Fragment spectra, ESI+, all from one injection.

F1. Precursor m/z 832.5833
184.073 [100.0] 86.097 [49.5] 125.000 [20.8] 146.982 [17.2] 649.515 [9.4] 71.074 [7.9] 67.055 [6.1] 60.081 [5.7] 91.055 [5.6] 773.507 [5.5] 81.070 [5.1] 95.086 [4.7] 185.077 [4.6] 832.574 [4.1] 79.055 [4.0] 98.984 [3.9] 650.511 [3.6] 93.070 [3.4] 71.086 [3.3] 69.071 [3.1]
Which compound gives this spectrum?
Tentative composition C46H84NNaO8P+. Class: Glycerophospholipids. Confidence 0.57. It comes off at 4.4 min.
Peaks:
- m/z 60.081 C3H10N+
- m/z 67.055 C5H7+
- m/z 81.070 C6H9+
- m/z 86.097 C5H12N+
- m/z 91.055 C7H7+
- m/z 95.086 C7H11+
- m/z 146.982 C2H5NaO4P+
- m/z 773.507 C43H75NaO8P+ loss of C3H9N

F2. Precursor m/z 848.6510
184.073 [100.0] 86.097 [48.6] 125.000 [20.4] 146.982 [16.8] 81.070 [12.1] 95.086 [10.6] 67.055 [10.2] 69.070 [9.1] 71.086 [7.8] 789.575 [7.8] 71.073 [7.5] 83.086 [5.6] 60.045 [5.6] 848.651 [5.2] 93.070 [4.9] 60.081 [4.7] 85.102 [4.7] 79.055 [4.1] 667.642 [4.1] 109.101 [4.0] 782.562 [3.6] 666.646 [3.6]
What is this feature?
C50H91NO7P+; most likely C50H90NO7P as [M+H]+. No structure assigned. Confidence 0.82. It comes off at 4.4 min.
Peaks:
- m/z 60.045 C2H6NO+
- m/z 60.081 C3H10N+
- m/z 67.055 C5H7+
- m/z 69.070 C5H9+
- m/z 71.086 C5H11+
- m/z 79.055 C6H7+
- m/z 81.070 C6H9+
- m/z 83.086 C6H11+
- m/z 85.102 C6H13+
- m/z 86.097 C5H12N+
- m/z 93.070 C7H9+
- m/z 95.086 C7H11+
- m/z 125.000 C2H6O4P+
- m/z 184.073 C5H15NO4P+
- m/z 667.642 C46H83O2+
- m/z 848.651 C50H91NO7P+ precursor

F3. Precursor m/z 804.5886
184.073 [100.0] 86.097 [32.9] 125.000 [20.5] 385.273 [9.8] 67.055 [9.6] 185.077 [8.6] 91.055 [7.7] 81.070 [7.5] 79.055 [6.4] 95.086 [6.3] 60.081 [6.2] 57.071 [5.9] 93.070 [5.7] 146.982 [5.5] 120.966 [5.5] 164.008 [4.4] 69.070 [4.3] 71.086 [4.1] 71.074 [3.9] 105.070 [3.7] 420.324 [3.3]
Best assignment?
Tentative composition C47H83NO7P+. It comes off at 4.4 min.
Peaks:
- m/z 57.071 C4H9+
- m/z 60.081 C3H10N+
- m/z 67.055 C5H7+
- m/z 69.070 C5H9+
- m/z 71.086 C5H11+
- m/z 79.055 C6H7+
- m/z 81.070 C6H9+
- m/z 86.097 C5H12N+
- m/z 91.055 C7H7+
- m/z 93.070 C7H9+
- m/z 95.086 C7H11+
- m/z 125.000 C2H6O4P+
- m/z 184.073 C5H15NO4P+

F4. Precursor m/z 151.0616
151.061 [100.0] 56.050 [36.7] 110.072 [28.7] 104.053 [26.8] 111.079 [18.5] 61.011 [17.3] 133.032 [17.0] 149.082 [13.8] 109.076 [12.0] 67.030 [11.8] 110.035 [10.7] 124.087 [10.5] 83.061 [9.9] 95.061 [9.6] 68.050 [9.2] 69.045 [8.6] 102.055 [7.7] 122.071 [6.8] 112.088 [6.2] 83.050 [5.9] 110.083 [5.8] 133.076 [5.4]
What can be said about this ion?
Tentative composition C6H7N4O+. It comes off at 4.4 min.

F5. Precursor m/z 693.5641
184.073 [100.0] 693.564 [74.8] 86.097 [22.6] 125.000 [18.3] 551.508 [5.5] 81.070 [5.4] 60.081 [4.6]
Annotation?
Fragments with one fitting formula: 86.097 C5H12N+, 81.070 C6H9+. It comes off at 4.5 min.

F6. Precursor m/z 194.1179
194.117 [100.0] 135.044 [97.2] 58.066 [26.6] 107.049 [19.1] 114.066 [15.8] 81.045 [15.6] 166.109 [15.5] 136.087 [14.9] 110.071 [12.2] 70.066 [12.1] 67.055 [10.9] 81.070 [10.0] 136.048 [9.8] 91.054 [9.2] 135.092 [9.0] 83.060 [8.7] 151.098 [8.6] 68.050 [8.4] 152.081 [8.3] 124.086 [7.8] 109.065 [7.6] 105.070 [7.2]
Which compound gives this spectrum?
C11H16NO2+; most likely C11H15NO2 as [M+H]+. No structure assigned. Confidence 0.76. It comes off at 4.5 min.
Peaks:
- m/z 58.066 C3H8N+
- m/z 67.055 C5H7+
- m/z 68.050 C4H6N+
- m/z 70.066 C4H8N+
- m/z 81.070 C6H9+
- m/z 91.054 C7H7+
- m/z 105.070 C8H9+ loss of C3H7NO2
- m/z 107.049 C7H7O+ loss of C4H9NO
- m/z 109.065 C7H9O+ loss of C4H7NO
- m/z 135.044 C8H7O2+ loss of C3H9N
- m/z 194.117 C11H16NO2+ precursor

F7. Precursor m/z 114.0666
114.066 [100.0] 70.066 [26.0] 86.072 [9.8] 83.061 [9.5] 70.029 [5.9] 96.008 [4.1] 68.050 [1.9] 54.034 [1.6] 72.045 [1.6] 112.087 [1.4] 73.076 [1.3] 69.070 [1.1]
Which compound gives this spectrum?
The ion is C4H8N3O+. It comes off at 4.5 min.

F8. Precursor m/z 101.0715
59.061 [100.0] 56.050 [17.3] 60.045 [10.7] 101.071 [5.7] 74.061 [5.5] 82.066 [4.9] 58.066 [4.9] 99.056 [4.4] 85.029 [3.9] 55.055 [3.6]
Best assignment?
C4H9N2O+; most likely C4H8N2O as [M+H]+. No structure assigned. Confidence 0.81. It comes off at 4.5 min.
Peaks:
- m/z 56.050 C3H6N+ loss of CH3NO
- m/z 58.066 C3H8N+ loss of HNCO
- m/z 59.061 C2H7N2+ loss of C2H2O
- m/z 60.045 C2H6NO+ loss of C2H3N
- m/z 74.061 C3H8NO+ loss of HCN
- m/z 101.071 C4H9N2O+ precursor

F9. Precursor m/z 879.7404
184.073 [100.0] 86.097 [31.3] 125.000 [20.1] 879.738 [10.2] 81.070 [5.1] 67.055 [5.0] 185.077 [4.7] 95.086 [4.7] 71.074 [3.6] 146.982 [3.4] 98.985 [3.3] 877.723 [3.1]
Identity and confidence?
Fragments with one fitting formula: 86.097 C5H12N+, 81.070 C6H9+, 67.055 C5H7+. It comes off at 4.5 min.

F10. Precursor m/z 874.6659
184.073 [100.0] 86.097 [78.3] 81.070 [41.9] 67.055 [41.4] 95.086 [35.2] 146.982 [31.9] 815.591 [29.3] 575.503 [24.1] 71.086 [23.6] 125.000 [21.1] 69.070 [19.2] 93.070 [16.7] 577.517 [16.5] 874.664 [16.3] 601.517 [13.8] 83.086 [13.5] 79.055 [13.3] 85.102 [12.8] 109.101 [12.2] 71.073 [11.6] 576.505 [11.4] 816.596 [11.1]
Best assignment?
Precursor loses C3H9N to 815.591. Fragments with one fitting formula: 109.101 C8H13+, 95.086 C7H11+, 93.070 C7H9+, 86.097 C5H12N+, 85.102 C6H13+, 83.086 C6H11+, 81.070 C6H9+, 79.055 C6H7+, 71.086 C5H11+, 69.070 C5H9+, 67.055 C5H7+. It comes off at 4.5 min.

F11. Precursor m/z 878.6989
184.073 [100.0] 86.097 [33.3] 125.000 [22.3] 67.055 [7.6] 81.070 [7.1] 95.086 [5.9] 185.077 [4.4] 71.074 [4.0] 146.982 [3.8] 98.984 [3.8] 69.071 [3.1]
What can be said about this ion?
Tentatively the lipid PC O-44:5 (C52H96NO7P, [M+H]+). Confidence 0.51. It comes off at 4.5 min.
Peaks:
- m/z 67.055 C5H7+
- m/z 81.070 C6H9+
- m/z 86.097 C5H12N+
- m/z 95.086 C7H11+
- m/z 125.000 C2H6O4P+
- m/z 184.073 C5H15NO4P+

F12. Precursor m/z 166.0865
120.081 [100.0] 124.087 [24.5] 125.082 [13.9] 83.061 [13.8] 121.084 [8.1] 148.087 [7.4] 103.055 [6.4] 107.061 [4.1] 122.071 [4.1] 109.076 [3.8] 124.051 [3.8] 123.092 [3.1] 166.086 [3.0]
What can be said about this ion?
Likely Phenylalanine, NC(Cc1ccccc1)C(=O)O (C9H11NO2, [M+H]+). Class: Carboxylic acids and derivatives. Confidence 0.88. It comes off at 4.5 min.
Ranked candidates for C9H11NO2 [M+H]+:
- Phenylalanine, NC(Cc1ccccc1)C(=O)O, p=0.88
- none of these, p=0.12
Peaks:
- m/z 103.055 C8H7+ loss of CH5NO2
- m/z 120.081 C8H10N+ phenylalanine immonium
- m/z 166.086 C9H12NO2+ precursor

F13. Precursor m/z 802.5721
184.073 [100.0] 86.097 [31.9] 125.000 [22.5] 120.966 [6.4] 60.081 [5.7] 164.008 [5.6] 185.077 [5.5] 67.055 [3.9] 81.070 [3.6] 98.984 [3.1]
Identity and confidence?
Tentative composition C45H82NNaO7P+. This ion alone may not settle the call. Confidence 0.67. It comes off at 4.5 min.
Peaks:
- m/z 60.081 C3H10N+
- m/z 86.097 C5H12N+
- m/z 164.008 C2H8NNaO4P+

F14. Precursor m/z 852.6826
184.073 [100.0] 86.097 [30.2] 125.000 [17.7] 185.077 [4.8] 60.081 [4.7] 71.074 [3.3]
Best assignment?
Tentatively the lipid PC O-42:4 (C50H94NO7P, [M+H]+). Confidence 0.68. It comes off at 4.5 min.
Peaks:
- m/z 60.081 C3H10N+
- m/z 86.097 C5H12N+
- m/z 125.000 C2H6O4P+
- m/z 184.073 C5H15NO4P+

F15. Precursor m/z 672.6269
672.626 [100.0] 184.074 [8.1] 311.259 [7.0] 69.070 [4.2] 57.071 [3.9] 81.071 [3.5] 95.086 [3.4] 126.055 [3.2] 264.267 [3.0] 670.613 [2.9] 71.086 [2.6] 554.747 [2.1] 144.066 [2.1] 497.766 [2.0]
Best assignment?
Candidate ion formulas, none certain: C42H83NNaO3+ 0.11. Fragments with one fitting formula: 144.066 C6H10NO3+, 126.055 C6H8NO2+, 95.086 C7H11+, 81.071 C6H9+, 71.086 C5H11+, 69.070 C5H9+, 57.071 C4H9+. It comes off at 4.5 min.

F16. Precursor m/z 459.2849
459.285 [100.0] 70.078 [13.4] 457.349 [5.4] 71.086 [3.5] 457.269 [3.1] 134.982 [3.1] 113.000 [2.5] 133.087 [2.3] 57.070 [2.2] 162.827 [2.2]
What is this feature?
C22H45NaO6P+; most likely C22H45O6P as [M+Na]+. No structure assigned. This ion alone may not settle the call. Confidence 0.76. It comes off at 4.5 min.
Peaks:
- m/z 57.070 C4H9+
- m/z 71.086 C5H11+
- m/z 134.982 CH5NaO4P+
- m/z 459.285 C22H45NaO6P+ precursor

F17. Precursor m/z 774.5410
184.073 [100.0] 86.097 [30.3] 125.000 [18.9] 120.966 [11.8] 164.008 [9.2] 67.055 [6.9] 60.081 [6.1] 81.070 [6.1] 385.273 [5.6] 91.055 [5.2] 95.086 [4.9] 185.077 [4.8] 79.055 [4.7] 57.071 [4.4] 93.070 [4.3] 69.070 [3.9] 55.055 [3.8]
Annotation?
Tentative composition C45H77NO7P+. Class: Glycerophospholipids. A better scan would help confirm this. Confidence 0.88. It comes off at 4.5 min.
Peaks:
- m/z 57.071 C4H9+
- m/z 60.081 C3H10N+
- m/z 67.055 C5H7+
- m/z 79.055 C6H7+
- m/z 81.070 C6H9+
- m/z 86.097 C5H12N+
- m/z 91.055 C7H7+
- m/z 93.070 C7H9+
- m/z 95.086 C7H11+
- m/z 125.000 C2H6O4P+
- m/z 184.073 C5H15NO4P+

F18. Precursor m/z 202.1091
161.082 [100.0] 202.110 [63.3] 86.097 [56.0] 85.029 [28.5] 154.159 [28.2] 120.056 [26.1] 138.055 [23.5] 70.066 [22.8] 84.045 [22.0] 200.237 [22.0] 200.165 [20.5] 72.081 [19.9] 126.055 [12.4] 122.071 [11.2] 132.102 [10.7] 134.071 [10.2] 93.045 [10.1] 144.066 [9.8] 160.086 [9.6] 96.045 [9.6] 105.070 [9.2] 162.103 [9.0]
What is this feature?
Tentative composition C10H12N5+. A better scan would help confirm this. It comes off at 4.5 min.

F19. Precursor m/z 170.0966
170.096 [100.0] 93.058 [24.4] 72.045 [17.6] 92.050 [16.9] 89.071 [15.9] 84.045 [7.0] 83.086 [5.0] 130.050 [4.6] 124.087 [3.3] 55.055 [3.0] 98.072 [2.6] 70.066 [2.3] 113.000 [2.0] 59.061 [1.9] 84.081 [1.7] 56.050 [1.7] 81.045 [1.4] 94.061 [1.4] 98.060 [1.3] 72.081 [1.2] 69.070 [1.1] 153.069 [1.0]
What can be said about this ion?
The ion is C12H12N+. It comes off at 4.5 min.

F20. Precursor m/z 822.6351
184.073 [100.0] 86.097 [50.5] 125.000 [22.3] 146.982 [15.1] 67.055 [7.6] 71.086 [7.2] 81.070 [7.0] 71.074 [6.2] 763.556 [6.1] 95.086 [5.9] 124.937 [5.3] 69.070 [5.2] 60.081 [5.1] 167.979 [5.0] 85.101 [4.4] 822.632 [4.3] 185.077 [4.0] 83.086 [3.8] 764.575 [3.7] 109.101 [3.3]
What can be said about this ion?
Probably PC O-40:5, C48H88NO7P, as [M+H]+. Confidence 0.87. It comes off at 4.6 min.
Peaks:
- m/z 60.081 C3H10N+
- m/z 67.055 C5H7+
- m/z 69.070 C5H9+
- m/z 71.086 C5H11+
- m/z 81.070 C6H9+
- m/z 85.101 C6H13+
- m/z 86.097 C5H12N+
- m/z 95.086 C7H11+
- m/z 125.000 C2H6O4P+
- m/z 184.073 C5H15NO4P+
- m/z 822.632 C48H89NO7P+ precursor

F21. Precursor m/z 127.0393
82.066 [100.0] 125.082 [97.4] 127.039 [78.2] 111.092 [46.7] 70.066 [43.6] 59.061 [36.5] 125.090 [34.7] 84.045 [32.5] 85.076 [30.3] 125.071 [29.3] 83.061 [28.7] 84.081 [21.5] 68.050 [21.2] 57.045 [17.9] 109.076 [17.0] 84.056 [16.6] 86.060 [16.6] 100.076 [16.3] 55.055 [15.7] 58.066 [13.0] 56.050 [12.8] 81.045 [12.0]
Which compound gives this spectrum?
Fragments with one fitting formula: 81.045 C4H5N2+, 57.045 C2H5N2+, 55.055 C4H7+. It comes off at 4.6 min.

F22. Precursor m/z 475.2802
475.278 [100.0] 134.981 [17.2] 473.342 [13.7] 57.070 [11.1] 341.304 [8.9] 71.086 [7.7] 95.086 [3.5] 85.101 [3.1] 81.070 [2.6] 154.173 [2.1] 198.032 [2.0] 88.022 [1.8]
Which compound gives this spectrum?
Likely CCCCCCCCCCCCCCCCCC(=O)OCC(O)COP(=O)(O)OC or a close isomer (C22H45O7P, [M+Na]+). Class: Glycerophospholipids. Confidence 0.73. It comes off at 4.6 min.
Ranked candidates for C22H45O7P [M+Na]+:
- CCCCCCCCCCCCCCCCCC(=O)OCC(O)COP(=O)(O)OC, p=0.73
- none of these, p=0.27
Peaks:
- m/z 57.070 C4H9+
- m/z 71.086 C5H11+
- m/z 81.070 C6H9+
- m/z 85.101 C6H13+
- m/z 95.086 C7H11+
- m/z 134.981 CH5NaO4P+
- m/z 475.278 C22H45NaO7P+ precursor

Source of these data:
Organism or sample type: Mus musculus
Acquired on: Q Exactive Plus
Sample metadata: health: acute Chagas disease (T. cruzi infected); material: large intestine tissue; intestine segment position: B; treatment: vehicle; time: 10 days of treatment
Study: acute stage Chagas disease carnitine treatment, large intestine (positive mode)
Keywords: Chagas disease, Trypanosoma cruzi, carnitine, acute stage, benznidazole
